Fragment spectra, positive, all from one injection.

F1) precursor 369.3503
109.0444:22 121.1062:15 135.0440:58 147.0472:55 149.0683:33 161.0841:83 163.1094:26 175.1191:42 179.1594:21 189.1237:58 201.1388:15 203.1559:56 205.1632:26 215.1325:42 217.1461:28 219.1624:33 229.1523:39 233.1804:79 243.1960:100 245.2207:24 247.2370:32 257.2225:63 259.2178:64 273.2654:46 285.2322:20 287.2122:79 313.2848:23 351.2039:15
Composition C27H45+; not identified further. A better scan would help confirm this. Some main peaks are unassigned, so the spectrum may be mixed. RT 29.6 min.

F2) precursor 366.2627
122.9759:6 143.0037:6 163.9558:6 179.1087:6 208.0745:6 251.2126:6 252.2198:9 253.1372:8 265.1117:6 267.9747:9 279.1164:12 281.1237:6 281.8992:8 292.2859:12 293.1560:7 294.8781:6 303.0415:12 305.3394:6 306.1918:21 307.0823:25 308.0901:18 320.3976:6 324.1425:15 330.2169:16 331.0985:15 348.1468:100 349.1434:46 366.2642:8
Tentative composition C21H36NO4+. A better scan would help confirm this. Some main peaks are unassigned, so the spectrum may be mixed. RT 29.6 min.

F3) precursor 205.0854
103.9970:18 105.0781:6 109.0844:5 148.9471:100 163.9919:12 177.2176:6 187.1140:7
Tentative composition C12H13O3+. A better scan would help confirm this. Some main peaks are unassigned, so the spectrum may be mixed. RT 29.7 min.

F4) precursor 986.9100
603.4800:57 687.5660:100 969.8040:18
Tentative composition C63H120NO6+. Some main peaks are unassigned, so the spectrum may be mixed. RT 29.7 min.

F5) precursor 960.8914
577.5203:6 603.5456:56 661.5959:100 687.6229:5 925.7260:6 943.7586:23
Composition C61H118NO6+; not identified further. A better scan would help confirm this. RT 29.8 min.

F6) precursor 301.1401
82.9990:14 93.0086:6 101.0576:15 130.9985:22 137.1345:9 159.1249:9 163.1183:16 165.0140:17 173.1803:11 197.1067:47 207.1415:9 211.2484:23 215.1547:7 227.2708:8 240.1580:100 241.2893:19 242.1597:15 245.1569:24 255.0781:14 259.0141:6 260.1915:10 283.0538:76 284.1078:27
Tentative composition C16H22NaO4+. A better scan would help confirm this. RT 29.9 min.

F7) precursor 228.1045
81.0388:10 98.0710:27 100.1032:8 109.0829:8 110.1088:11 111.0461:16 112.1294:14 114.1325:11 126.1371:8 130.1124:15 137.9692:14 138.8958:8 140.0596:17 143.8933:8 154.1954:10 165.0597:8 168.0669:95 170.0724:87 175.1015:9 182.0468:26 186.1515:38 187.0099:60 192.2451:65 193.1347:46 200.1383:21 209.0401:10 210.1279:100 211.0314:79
By mass alone: 98.0710 C4H8N3+. No confident formula. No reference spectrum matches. RT 30.0 min.

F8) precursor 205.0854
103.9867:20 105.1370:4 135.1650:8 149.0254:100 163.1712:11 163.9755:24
Tentative composition C12H13O3+. Some main peaks are unassigned, so the spectrum may be mixed. RT 30.1 min.

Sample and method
Organism or sample type: Homo sapiens
Instrument: LTQ Velos ETD
Sample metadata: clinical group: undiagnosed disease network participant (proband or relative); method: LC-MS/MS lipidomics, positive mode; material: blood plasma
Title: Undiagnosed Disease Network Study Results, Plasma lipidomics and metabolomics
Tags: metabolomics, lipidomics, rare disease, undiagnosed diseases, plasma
